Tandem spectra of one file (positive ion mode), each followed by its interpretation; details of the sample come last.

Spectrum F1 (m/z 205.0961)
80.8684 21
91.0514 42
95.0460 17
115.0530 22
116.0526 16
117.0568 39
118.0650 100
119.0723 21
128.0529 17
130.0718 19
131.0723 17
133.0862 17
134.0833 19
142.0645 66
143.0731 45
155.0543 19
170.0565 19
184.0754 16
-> [M+H]+ of C11H12N2O2; best candidate, uncertain: Tryptophan, NC(Cc1c[nH]c2ccccc12)C(=O)O. (p = 0.56). Observed at 1.5 min.
Candidates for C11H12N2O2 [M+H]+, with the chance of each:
  0.56 Tryptophan, NC(Cc1c[nH]c2ccccc12)C(=O)O
  0.44 none of these
Peak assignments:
  143.0731 = C10H9N+•
  142.0645 = C10H8N+ (loss of CH5NO2)
  134.0833 = C8H10N2+•
  131.0723 = C9H9N+•
  119.0723 = C8H9N+•
  118.0650 = C8H8N+ (loss of C3H5NO2)
  117.0568 = C8H7N+•
  115.0530 = C9H7+ (loss of C2H6N2O2)

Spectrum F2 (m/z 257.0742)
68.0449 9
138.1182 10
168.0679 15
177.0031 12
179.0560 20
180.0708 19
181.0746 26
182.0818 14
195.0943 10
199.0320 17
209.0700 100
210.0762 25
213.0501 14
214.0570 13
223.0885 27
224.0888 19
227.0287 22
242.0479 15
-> Tentative composition C14H13N2OS+. A better scan would help confirm this. Observed at 3.2 min.

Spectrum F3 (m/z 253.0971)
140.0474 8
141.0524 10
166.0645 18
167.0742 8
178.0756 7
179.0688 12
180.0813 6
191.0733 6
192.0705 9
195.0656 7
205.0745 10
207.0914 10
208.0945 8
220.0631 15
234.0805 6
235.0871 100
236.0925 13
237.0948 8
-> Neutral losses: H2O to 235.0871. Ranked ion formulas (unconfirmed): C15H13N2O2+ (score 0.91, explains 44%). Top candidate: [M+H]+ of C15H12N2O2. Assuming C15H13N2O2+: assigned ions: 235.0871 C15H11N2O+, 207.0914 C14H11N2+, 205.0745 C14H9N2+, 180.0813 C13H10N+, 166.0645 C12H8N+. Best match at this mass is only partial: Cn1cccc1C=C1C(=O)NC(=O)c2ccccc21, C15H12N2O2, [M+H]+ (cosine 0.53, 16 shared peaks). Observed at 4.6 min.

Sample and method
Organism listed for the study: Pseudomonas aeruginosa group
Instrument: maXis
Health: cystic fibrosis
Material: sputum culture in artificial CF medium
Setting: pH 8.5
Project: WinCF pH Experiments
Repository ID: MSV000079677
